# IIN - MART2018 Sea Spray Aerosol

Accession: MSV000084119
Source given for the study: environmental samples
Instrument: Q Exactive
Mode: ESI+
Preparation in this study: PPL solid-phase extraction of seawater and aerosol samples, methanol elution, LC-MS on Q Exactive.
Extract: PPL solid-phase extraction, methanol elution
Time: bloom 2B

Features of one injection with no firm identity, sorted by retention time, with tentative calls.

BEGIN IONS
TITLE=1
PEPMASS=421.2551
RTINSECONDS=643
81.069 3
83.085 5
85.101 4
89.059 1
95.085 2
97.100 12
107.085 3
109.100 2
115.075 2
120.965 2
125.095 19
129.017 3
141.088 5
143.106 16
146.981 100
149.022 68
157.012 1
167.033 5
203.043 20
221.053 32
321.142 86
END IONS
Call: Likely formula C24H36O6 ([M+H]+, ion C24H37O6+).

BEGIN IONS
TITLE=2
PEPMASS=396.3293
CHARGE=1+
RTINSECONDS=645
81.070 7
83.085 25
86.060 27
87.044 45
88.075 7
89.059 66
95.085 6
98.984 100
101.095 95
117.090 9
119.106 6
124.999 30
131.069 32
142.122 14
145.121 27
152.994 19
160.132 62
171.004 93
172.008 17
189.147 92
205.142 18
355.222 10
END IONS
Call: Best ion formula, uncertain: C20H46NO6+. This spectrum alone may not be enough to confirm it.
Fragment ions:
- 81.070 C6H9+
- 83.085 C6H11+
- 87.044 C4H7O2+
- 89.059 C4H9O2+
- 95.085 C7H11+
- 101.095 C6H13O+
- 117.090 C6H13O2+
- 119.106 C6H15O2+
- 131.069 C6H11O3+
- 145.121 C8H17O2+
- 160.132 C8H18NO2+
- 189.147 C10H21O3+
- 205.142 C10H21O4+

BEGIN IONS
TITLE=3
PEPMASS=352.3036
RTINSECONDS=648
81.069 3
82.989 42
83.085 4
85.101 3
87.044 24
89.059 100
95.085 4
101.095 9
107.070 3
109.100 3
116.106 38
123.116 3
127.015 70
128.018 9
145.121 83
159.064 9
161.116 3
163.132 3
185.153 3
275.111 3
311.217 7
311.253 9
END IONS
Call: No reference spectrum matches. Formula: undetermined. Fragments with one fitting formula: 145.121 C8H17O2+, 116.106 C6H14NO+, 101.095 C6H13O+, 89.059 C4H9O2+, 87.044 C4H7O2+. Possible markers: 89.059 (polyethylene glycol unit).

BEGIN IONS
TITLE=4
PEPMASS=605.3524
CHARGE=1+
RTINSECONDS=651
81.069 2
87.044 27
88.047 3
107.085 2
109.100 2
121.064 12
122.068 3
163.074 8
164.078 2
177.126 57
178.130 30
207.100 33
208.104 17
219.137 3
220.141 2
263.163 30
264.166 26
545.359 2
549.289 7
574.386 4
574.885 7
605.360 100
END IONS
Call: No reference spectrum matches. Formula: undetermined. Neutral losses: C4H8 to 549.289. Fragments with one fitting formula: 121.064 C8H9O+, 87.044 C4H7O2+.

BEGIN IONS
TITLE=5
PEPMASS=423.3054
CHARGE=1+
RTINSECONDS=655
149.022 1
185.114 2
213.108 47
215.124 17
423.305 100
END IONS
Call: Likely formula C23H44O5 ([M+Na]+, ion C23H44NaO5+). Another ion of the same compound would help confirm this.
Fragment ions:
- 213.108 C9H18NaO4+
- 215.124 C9H20NaO4+
- 423.305 C23H44NaO5+ (precursor)

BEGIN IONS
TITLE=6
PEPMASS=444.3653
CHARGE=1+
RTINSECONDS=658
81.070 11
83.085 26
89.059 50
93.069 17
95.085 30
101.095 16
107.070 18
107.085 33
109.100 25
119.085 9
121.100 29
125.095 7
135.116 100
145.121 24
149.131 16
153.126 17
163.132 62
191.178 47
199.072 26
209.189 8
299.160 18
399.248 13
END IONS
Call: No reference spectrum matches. Tentative formulas, best first: C25H50NO5+ 0.73. If C25H50NO5+: peaks explained: 209.189 C14H25O+, 191.178 C14H23+, 163.132 C8H19O3+, 153.126 C10H17O+, 149.131 C11H17+, 145.121 C8H17O2+, 135.116 C10H15+, 125.095 C8H13O+, 121.100 C9H13+, 119.085 C9H11+, 109.100 C8H13+, 107.085 C8H11+, 107.070 C4H11O3+, 101.095 C6H13O+, 95.085 C7H11+, 93.069 C7H9+, 83.085 C6H11+, 81.070 C6H9+.

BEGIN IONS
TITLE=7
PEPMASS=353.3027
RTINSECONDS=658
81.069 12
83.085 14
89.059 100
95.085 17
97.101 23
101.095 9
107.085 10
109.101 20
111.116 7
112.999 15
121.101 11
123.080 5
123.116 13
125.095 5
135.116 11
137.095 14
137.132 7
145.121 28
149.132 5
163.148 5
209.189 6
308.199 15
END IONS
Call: Likely formula C22H40O3 ([M+H]+, ion C22H41O3+).
Fragment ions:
- 81.069 C6H9+
- 83.085 C6H11+
- 95.085 C7H11+
- 97.101 C7H13+
- 101.095 C6H13O+
- 107.085 C8H11+
- 109.101 C8H13+
- 111.116 C8H15+
- 121.101 C9H13+
- 123.080 C8H11O+
- 123.116 C9H15+
- 125.095 C8H13O+
- 135.116 C10H15+
- 137.095 C9H13O+
- 137.132 C10H17+
- 145.121 C8H17O2+
- 149.132 C11H17+
- 163.148 C12H19+
- 209.189 C14H25O+

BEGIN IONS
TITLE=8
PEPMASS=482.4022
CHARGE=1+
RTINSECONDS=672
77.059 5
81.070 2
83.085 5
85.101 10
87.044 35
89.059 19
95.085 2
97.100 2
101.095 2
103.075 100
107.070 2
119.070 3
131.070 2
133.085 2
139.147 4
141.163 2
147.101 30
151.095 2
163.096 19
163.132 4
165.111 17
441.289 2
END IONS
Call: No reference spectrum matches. Formula: undetermined. Fragments with one fitting formula: 165.111 C7H17O4+, 163.096 C7H15O4+, 147.101 C7H15O3+, 103.075 C5H11O2+, 89.059 C4H9O2+, 87.044 C4H7O2+, 85.101 C6H13+, 77.059 C3H9O2+. Possible markers: 89.059 (polyethylene glycol unit).

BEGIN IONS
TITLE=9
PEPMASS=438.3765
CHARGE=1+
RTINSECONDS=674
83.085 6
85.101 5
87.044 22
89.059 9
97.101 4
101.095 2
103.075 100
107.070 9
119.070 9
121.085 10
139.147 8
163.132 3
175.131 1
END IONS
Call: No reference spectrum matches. Formula: undetermined. Fragments with one fitting formula: 139.147 C10H19+, 121.085 C5H13O3+, 119.070 C5H11O3+, 107.070 C4H11O3+, 103.075 C5H11O2+, 89.059 C4H9O2+, 87.044 C4H7O2+, 85.101 C6H13+, 83.085 C6H11+.

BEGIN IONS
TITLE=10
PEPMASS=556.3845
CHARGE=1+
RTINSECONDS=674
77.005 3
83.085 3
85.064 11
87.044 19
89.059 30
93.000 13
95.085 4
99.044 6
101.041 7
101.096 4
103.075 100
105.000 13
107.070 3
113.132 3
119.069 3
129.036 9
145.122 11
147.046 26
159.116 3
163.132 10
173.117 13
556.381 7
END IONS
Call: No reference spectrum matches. Formula: undetermined. Fragments with one fitting formula: 173.117 C9H17O3+, 163.132 C8H19O3+, 145.122 C8H17O2+, 103.075 C5H11O2+, 99.044 C5H7O2+, 89.059 C4H9O2+, 87.044 C4H7O2+, 85.064 C5H9O+. Possible markers: 89.059 (polyethylene glycol unit).

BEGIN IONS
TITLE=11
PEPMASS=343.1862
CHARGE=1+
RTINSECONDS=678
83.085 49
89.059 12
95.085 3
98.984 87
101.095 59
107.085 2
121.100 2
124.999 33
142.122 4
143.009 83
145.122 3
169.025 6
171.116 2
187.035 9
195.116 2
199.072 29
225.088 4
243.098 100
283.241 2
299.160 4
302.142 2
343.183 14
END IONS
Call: Tentatively bis(2-butoxyethyl) 2-hydroxyethyl phosphate, CCCCOCCOP(=O)(OCCO)OCCOCCCC or a related isomer (C14H31O7P, [M+H]+). Likely class: Organic phosphoric acids and derivatives.
Fragment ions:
- 83.085 C6H11+
- 89.059 C4H9O2+
- 98.984 H4O4P+
- 101.095 C6H13O+
- 124.999 C2H6O4P+
- 143.009 C2H8O5P+
- 169.025 C4H10O5P+
- 187.035 C4H12O6P+
- 199.072 C6H16O5P+
- 243.098 C8H20O6P+
- 343.183 C14H32O7P+ (precursor)
Chance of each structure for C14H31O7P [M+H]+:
- bis(2-butoxyethyl) 2-hydroxyethyl phosphate, CCCCOCCOP(=O)(OCCO)OCCOCCCC 37%
- CCCCOCCOCCOP(=O)(O)OCCOCCCC (in silico) 5%
- none of these 58%

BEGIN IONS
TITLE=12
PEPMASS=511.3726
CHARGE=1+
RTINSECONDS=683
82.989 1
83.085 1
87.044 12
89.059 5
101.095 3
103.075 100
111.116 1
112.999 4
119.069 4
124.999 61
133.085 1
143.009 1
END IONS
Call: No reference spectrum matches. Tentative formulas, best first: C26H56O7P+ 0.59; C31H52NaO4+ 0.37. If right, neutral C26H55O7P, [M+H]+. If C26H56O7P+: main product ions: 124.999 C2H6O4P+, 103.075 C5H11O2+, 87.044 C4H7O2+.

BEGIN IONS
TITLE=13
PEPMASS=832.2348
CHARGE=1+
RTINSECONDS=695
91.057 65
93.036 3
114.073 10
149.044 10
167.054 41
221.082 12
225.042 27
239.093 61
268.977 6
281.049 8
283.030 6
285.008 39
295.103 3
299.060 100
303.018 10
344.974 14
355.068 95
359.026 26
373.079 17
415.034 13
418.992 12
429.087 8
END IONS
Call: Likely siloxane background ion.

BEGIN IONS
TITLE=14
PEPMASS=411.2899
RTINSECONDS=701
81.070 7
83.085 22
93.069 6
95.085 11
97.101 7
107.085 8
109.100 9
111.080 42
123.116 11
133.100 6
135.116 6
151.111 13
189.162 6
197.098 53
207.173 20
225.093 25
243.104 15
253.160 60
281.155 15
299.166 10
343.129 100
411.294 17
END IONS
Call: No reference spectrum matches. Formula: undetermined. Fragments with one fitting formula: 151.111 C10H15O+, 135.116 C10H15+, 133.100 C10H13+, 123.116 C9H15+, 111.080 C7H11O+, 109.100 C8H13+, 107.085 C8H11+, 97.101 C7H13+, 95.085 C7H11+, 93.069 C7H9+, 83.085 C6H11+, 81.070 C6H9+.

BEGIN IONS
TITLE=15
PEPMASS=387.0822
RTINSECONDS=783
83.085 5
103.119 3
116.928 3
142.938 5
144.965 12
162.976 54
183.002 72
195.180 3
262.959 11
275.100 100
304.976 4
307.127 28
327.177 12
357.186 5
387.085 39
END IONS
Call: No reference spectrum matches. Tentative formulas, best first: C11H25NaO9PS+ 0.10. Neutral losses: SO3 to 307.127. Fragments with one fitting formula: 83.085 C6H11+.

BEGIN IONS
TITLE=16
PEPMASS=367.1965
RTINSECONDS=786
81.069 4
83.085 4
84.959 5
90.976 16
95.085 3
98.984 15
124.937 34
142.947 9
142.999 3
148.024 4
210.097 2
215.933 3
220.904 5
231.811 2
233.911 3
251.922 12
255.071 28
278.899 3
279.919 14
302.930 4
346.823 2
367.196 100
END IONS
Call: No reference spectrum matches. Formula: undetermined. Fragments with one fitting formula: 95.085 C7H11+, 83.085 C6H11+, 81.069 C6H9+.

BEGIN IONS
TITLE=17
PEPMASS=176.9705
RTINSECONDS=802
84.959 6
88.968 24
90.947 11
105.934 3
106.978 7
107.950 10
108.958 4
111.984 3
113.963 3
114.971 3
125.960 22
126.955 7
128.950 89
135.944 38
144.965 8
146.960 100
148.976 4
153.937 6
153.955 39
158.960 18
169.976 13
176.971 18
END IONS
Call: Likely inorganic or metal-containing ion.

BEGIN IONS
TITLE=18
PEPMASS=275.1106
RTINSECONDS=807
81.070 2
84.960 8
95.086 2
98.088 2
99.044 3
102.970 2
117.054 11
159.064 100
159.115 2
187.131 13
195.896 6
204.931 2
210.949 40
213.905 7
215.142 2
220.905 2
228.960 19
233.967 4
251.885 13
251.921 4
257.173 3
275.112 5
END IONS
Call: Best ion formula, uncertain: C12H19O7+. This spectrum alone may not be enough to confirm it.
Fragment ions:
- 117.054 C5H9O3+
- 159.064 C7H11O4+
- 187.131 C10H19O3+
- 275.112 C12H19O7+ (precursor)

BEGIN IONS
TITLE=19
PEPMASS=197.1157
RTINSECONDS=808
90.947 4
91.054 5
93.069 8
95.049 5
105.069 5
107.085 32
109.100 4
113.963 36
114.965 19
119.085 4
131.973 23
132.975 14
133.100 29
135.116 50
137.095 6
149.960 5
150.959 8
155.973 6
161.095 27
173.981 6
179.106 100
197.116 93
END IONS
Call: Likely Loliolide, CC1(C)CC(O)CC2(C)OC(=O)C=C12 or a close isomer (C11H16O3, [M+H]+).
Fragment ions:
- 91.054 C7H7+
- 93.069 C7H9+
- 95.049 C6H7O+
- 105.069 C8H9+
- 107.085 C8H11+
- 109.100 C8H13+
- 119.085 C9H11+
- 133.100 C10H13+
- 135.116 C10H15+
- 137.095 C9H13O+
- 161.095 C11H13O+
- 179.106 C11H15O2+
- 197.116 C11H17O3+ (precursor)
Chance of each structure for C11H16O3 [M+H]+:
- Loliolide, CC1(C)CC(O)CC2(C)OC(=O)C=C12 44%
- none of these 56%

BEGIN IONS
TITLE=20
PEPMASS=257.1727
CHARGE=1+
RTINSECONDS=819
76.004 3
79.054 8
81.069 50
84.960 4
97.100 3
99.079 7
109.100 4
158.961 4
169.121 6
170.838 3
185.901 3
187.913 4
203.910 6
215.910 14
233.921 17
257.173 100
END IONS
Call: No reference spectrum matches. Formula: undetermined. Fragments with one fitting formula: 169.121 C10H17O2+, 109.100 C8H13+, 99.079 C6H11O+, 97.100 C7H13+, 81.069 C6H9+, 79.054 C6H7+.

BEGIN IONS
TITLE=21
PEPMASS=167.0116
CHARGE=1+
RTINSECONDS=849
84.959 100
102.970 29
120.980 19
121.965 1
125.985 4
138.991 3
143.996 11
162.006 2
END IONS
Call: Likely inorganic or metal-containing ion.

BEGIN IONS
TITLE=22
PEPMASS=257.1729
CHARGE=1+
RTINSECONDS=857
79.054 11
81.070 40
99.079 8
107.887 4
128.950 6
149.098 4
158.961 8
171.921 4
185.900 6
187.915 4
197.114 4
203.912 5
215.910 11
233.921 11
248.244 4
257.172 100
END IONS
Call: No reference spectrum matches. Tentative formulas, best first: C14H25O4+ 0.21. Fragments with one fitting formula: 99.079 C6H11O+, 81.070 C6H9+, 79.054 C6H7+.
